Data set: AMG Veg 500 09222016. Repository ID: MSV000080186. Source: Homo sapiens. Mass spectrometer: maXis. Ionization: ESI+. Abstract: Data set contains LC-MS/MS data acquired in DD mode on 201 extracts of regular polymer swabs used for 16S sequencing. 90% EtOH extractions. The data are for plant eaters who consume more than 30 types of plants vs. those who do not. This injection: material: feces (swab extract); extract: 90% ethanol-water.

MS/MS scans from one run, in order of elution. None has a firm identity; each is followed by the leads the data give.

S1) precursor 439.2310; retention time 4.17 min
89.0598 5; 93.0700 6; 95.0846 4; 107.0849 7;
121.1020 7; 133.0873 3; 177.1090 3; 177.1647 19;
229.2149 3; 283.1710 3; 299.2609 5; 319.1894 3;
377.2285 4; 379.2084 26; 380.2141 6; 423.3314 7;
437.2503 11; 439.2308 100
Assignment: Best ion formula, uncertain: C21H36NaO8+. This scan alone may not settle the call.
Peak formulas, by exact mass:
- 89.0598: C4H9O2+
- 93.0700: C7H9+
- 95.0846: C7H11+
- 107.0849: C8H11+
- 121.1020: C9H13+
- 319.1894: C19H27O4+
- 377.2285: C20H34NaO5+
- 379.2084: C19H32NaO6+
- 439.2308: C21H36NaO8+ precursor

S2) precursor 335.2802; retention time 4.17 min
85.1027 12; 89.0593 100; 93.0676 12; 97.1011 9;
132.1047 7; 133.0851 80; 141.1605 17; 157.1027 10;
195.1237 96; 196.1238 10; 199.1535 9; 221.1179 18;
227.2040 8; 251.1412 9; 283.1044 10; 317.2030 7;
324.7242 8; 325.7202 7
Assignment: Likely formula C18H38O5 ([M+H]+, ion C18H39O5+). Class: Organooxygen compounds.
Peak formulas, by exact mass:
- 97.1011: C7H13+
Candidates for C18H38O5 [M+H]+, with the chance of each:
- 39% 2-[2-[2-(2-decoxyethoxy)ethoxy]ethoxy]ethanol, CCCCCCCCCCOCCOCCOCCOCCO
- 61% something else

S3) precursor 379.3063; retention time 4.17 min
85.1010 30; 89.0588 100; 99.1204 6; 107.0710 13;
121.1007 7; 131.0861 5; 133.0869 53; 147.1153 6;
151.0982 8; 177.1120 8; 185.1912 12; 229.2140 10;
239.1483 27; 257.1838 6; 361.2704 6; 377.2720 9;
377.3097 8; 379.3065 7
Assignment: Likely formula C20H42O6 ([M+H]+, ion C20H43O6+). Class: Organooxygen compounds.
Peak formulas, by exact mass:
- 85.1010: C6H13+
- 89.0588: C4H9O2+
- 107.0710: C4H11O3+
- 121.1007: C9H13+
- 131.0861: C10H11+
- 177.1120: C8H17O4+
- 239.1483: C10H23O6+
- 379.3065: C20H43O6+ precursor
Candidates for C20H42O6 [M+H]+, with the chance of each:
- 39% 2-[2-[2-[2-(2-decoxyethoxy)ethoxy]ethoxy]ethoxy]ethanol, CCCCCCCCCCOCCOCCOCCOCCOCCO
- 7% CCCCCCC(C)CCOCCOCCOCCOCCOCCO
- 5% CC(C)CCCCCCCOCCOCCOCCOCCOCCO
- 49% something else

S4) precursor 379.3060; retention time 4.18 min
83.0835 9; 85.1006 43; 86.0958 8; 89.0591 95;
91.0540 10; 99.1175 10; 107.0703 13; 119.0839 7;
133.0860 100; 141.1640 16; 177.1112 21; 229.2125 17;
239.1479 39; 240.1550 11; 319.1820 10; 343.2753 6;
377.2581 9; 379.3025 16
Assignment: Likely formula C20H42O6 ([M+H]+, ion C20H43O6+). Class: Organooxygen compounds.
Peak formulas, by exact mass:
- 85.1006: C6H13+
- 89.0591: C4H9O2+
- 91.0540: C7H7+
- 99.1175: C7H15+
- 107.0703: C4H11O3+
- 133.0860: C6H13O3+
- 141.1640: C10H21+
- 177.1112: C8H17O4+
- 239.1479: C10H23O6+
- 379.3025: C20H43O6+ precursor
Candidates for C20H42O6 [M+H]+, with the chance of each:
- 30% 2-[2-[2-[2-(2-decoxyethoxy)ethoxy]ethoxy]ethoxy]ethanol, CCCCCCCCCCOCCOCCOCCOCCOCCO
- 17% CCCCCCCCC(C)OCCOCCOCCOCCOCCO
- 4% CCCCCCC(C)CCOCCOCCOCCOCCOCCO
- 49% something else

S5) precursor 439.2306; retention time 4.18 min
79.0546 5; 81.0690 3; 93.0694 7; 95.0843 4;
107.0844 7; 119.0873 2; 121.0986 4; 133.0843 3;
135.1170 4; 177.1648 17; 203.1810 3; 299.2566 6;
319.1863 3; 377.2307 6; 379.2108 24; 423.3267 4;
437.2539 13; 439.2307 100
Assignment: Likely formula C21H36O8 ([M+Na]+, ion C21H36NaO8+).
Peak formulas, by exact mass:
- 79.0546: C6H7+
- 81.0690: C6H9+
- 93.0694: C7H9+
- 135.1170: C10H15+
- 299.2566: C18H35O3+
- 319.1863: C17H28NaO4+
- 377.2307: C20H34NaO5+
- 379.2108: C21H31O6+
- 439.2307: C21H36NaO8+ precursor

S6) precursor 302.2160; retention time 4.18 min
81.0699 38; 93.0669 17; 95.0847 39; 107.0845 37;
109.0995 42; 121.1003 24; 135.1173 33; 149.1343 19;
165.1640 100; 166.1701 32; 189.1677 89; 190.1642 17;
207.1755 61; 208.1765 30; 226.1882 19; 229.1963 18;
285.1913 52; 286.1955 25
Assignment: Fragments with one fitting formula: 165.1640 C12H21+, 95.0847 C7H11+, 81.0699 C6H9+. Formula: undetermined. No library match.

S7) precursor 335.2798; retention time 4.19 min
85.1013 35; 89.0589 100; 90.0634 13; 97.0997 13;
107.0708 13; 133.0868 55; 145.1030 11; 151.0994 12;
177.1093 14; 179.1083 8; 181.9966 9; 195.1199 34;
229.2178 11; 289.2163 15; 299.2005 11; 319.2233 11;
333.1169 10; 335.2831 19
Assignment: Best ion formula, uncertain: C18H39O5+. Class: Organooxygen compounds.
Peak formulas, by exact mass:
- 85.1013: C6H13+
- 107.0708: C4H11O3+
Candidates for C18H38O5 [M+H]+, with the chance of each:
- 19% 2-[2-[2-(2-decoxyethoxy)ethoxy]ethoxy]ethanol, CCCCCCCCCCOCCOCCOCCOCCO
- 6% 2-[2-[2-[2-(3-methylnonoxy)ethoxy]ethoxy]ethoxy]ethanol, CCCCCCC(C)CCOCCOCCOCCOCCO
- 5% 2-[2-[2-[2-(4-methylnonoxy)ethoxy]ethoxy]ethoxy]ethanol, CCCCCC(C)CCCOCCOCCOCCOCCO
- 4% 2-[2-[2-[2-(2-methylnonoxy)ethoxy]ethoxy]ethoxy]ethanol, CCCCCCCC(C)COCCOCCOCCOCCO
- 4% 2-[2-[2-[2-(6-methylnonoxy)ethoxy]ethoxy]ethoxy]ethanol, CCCC(C)CCCCCOCCOCCOCCOCCO
- 62% something else

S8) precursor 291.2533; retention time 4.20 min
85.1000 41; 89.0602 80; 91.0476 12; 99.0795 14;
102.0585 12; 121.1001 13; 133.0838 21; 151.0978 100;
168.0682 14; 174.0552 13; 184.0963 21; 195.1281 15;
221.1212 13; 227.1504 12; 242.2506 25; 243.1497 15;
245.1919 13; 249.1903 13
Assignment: Best ion formula, uncertain: C16H35O4+.

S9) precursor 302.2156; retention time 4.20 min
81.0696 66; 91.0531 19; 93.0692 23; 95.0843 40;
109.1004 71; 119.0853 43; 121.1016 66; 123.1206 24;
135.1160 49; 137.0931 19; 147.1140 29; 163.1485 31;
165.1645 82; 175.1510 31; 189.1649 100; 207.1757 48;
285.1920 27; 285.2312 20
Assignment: Ion formula C16H32NO2S+; adduct and structure open. This scan alone may not settle the call.
Peak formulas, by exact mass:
- 81.0696: C6H9+
- 93.0692: C7H9+
- 109.1004: C8H13+
- 119.0853: C9H11+
- 121.1016: C9H13+
- 135.1160: C10H15+
- 163.1485: C12H19+
- 165.1645: C12H21+
- 175.1510: C10H23S+

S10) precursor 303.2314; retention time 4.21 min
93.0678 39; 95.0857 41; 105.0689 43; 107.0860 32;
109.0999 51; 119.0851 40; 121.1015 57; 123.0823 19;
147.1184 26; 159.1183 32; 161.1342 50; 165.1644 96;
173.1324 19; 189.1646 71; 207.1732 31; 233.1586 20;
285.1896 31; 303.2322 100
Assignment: Ion formula C20H31O2+; adduct and structure open.

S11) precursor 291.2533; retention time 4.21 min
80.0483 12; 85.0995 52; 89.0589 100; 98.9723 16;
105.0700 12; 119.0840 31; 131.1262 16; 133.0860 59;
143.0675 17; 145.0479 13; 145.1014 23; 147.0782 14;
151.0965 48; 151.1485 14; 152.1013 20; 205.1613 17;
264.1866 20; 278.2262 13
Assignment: Likely formula C16H34O4 ([M+H]+, ion C16H35O4+).

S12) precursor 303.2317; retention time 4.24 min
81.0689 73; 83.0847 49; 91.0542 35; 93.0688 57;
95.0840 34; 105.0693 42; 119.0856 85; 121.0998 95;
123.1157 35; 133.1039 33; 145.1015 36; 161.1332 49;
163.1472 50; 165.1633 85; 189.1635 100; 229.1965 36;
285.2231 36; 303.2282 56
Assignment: Fragments with one fitting formula: 165.1633 C12H21+, 145.1015 C11H13+, 119.0856 C9H11+, 105.0693 C8H9+, 91.0542 C7H7+, 83.0847 C6H11+. Formula: undetermined. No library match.

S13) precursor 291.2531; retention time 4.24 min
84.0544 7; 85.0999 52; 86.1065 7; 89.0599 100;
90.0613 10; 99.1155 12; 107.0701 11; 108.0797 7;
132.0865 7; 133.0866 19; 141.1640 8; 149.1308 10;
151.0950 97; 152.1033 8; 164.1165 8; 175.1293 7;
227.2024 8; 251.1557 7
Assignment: Ion formula C16H35O4+; adduct and structure open. This scan alone may not settle the call.

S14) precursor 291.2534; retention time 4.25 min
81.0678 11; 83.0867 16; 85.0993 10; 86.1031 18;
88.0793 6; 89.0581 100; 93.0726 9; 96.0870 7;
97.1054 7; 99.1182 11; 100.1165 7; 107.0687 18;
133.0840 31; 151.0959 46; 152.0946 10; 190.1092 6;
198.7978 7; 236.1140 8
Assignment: Likely formula C16H34O4 ([M+H]+, ion C16H35O4+). Much of the strong signal is not assigned to this ion.

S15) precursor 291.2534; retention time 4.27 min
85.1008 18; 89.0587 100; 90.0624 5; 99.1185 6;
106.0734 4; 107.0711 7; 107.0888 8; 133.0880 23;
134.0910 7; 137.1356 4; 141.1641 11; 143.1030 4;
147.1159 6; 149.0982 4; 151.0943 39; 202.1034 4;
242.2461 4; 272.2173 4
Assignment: Likely formula C16H34O4 ([M+H]+, ion C16H35O4+). Class: Organooxygen compounds. This scan alone may not settle the call.
Peak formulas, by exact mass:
- 85.1008: C6H13+
- 107.0711: C4H11O3+
- 141.1641: C10H21+
- 147.1159: C11H15+
Candidates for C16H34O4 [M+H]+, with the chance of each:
- 35% 2-[2-(2-decoxyethoxy)ethoxy]ethanol, CCCCCCCCCCOCCOCCOCCO
- 4% 2-[2-[2-(3-methylnonoxy)ethoxy]ethoxy]ethanol, CCCCCCC(C)CCOCCOCCOCCO
- 4% 2-[2-[2-(6-methylnonoxy)ethoxy]ethoxy]ethanol, CCCC(C)CCCCCOCCOCCOCCO
- 57% something else

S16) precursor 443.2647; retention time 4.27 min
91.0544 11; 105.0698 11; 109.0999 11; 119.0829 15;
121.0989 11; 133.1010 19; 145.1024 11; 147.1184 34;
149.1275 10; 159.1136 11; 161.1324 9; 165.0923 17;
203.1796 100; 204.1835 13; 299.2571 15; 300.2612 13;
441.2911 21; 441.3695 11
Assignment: Ion formula C23H39O8+; adduct and structure open.

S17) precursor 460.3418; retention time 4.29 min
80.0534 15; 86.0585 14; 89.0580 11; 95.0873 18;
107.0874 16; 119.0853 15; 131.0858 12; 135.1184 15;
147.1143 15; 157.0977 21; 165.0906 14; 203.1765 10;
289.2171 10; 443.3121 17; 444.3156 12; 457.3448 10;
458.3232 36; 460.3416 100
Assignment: Fragments with one fitting formula: 131.0858 C10H11+, 119.0853 C9H11+. Formula: undetermined. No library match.

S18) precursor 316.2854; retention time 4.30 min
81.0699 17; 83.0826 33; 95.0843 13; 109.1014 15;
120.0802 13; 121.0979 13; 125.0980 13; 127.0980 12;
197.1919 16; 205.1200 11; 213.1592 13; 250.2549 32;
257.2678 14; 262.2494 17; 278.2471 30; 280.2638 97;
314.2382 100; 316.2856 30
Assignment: Best ion formula, uncertain: C18H38NO3+.

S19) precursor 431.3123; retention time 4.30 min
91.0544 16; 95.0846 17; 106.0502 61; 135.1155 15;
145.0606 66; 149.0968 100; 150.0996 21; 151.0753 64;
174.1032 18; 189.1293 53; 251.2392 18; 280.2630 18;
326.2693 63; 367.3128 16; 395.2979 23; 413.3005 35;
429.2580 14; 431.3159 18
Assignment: Best ion formula, uncertain: C22H43N2O6+.
Peak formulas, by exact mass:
- 91.0544: C7H7+
- 95.0846: C7H11+
- 106.0502: C3H8NO3+
- 145.0606: C5H9N2O3+
- 149.0968: C10H13O+
- 151.0753: C9H11O2+
- 174.1032: C12H14O+•
- 280.2630: C18H34NO+
- 326.2693: C19H36NO3+
- 413.3005: C22H41N2O5+

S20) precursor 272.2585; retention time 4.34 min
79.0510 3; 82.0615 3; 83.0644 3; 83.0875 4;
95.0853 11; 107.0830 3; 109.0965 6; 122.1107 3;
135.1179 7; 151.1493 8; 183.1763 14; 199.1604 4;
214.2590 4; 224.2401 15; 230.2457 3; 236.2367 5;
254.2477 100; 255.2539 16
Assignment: Ion formula C16H34NO2+; adduct and structure open. This scan alone may not settle the call.
Peak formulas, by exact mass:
- 95.0853: C7H11+
- 236.2367: C16H30N+
- 254.2477: C16H32NO+

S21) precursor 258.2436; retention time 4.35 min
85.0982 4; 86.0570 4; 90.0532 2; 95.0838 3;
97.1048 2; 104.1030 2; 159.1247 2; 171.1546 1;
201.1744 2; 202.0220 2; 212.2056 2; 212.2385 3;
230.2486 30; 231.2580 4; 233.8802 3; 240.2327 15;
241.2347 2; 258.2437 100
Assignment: Mass differences fit H2O to 240.2327, CO to 230.2486, CH2O2 to 212.2385. Candidate ion formulas, none certain: C15H32NO2+ 0.89. If right, neutral C15H31NO2, [M+H]+. Under C15H32NO2+: assigned ions: 240.2327 C15H30NO+, 230.2486 C14H32NO+. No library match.

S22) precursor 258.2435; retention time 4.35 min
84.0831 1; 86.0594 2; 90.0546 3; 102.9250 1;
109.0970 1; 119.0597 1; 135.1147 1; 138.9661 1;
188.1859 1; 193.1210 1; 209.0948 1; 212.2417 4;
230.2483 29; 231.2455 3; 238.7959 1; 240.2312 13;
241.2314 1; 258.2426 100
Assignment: Mass differences fit CO to 230.2483. Candidate ion formulas, none certain: C15H32NO2+ 0.95. If right, neutral C15H31NO2, [M+H]+. Under C15H32NO2+: assigned ions: 240.2312 C15H30NO+, 230.2483 C14H32NO+, 90.0546 C3H8NO2+, 86.0594 C4H8NO+. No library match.

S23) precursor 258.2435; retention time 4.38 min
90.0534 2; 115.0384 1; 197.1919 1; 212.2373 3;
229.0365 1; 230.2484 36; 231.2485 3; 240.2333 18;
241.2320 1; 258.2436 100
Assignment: Mass differences fit H2O to 240.2333, CO to 230.2484. Formula: undetermined. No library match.

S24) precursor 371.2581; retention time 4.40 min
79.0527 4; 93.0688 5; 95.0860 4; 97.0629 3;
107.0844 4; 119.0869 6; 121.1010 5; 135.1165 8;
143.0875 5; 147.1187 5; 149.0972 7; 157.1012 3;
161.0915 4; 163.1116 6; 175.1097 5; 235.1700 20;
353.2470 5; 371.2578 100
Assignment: [M+H]+ of C24H34O3, probably 3-oxochola-4,6-dien-24-oate, CC(CCC(=O)O)C1CCC2C3C=CC4=CC(=O)CCC4(C)C3CCC12C. Class: Steroids and steroid derivatives. This scan alone may not settle the call.
Peak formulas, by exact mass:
- 93.0688: C7H9+
- 95.0860: C7H11+
- 107.0844: C8H11+
- 121.1010: C9H13+
- 135.1165: C10H15+
- 157.1012: C12H13+
- 163.1116: C11H15O+
- 235.1700: C15H23O2+
- 353.2470: C24H33O2+
- 371.2578: C24H35O3+ precursor
Candidates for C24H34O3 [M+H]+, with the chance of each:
- 80% 3-oxochola-4,6-dien-24-oate, CC(CCC(=O)O)C1CCC2C3C=CC4=CC(=O)CCC4(C)C3CCC12C
- 3% C=CCC1CC2=CC(=O)CCC2(C)C2CCC3(C)C(CC(=O)O)CCC3C12
- 17% something else

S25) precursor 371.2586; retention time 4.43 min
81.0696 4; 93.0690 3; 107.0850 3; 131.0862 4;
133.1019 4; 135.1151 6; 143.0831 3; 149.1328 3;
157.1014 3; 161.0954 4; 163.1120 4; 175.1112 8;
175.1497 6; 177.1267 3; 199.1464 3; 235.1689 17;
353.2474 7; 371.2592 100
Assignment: [M+H]+ of C24H34O3, probably 3-oxochola-4,6-dien-24-oate, CC(CCC(=O)O)C1CCC2C3C=CC4=CC(=O)CCC4(C)C3CCC12C. Class: Steroids and steroid derivatives.
Peak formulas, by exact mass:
- 81.0696: C6H9+
- 93.0690: C7H9+
- 107.0850: C8H11+
- 131.0862: C10H11+
- 133.1019: C10H13+
- 149.1328: C11H17+
- 157.1014: C12H13+
- 161.0954: C11H13O+
- 163.1120: C11H15O+
- 175.1112: C12H15O+
- 177.1267: C12H17O+
- 235.1689: C15H23O2+
- 353.2474: C24H33O2+
- 371.2592: C24H35O3+ precursor
Candidates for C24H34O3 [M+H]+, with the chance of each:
- 84% 3-oxochola-4,6-dien-24-oate, CC(CCC(=O)O)C1CCC2C3C=CC4=CC(=O)CCC4(C)C3CCC12C
- 3% C=CCC1CC2=CC(=O)CCC2(C)C2CCC3(C)C(CC(=O)O)CCC3C12
- 13% something else
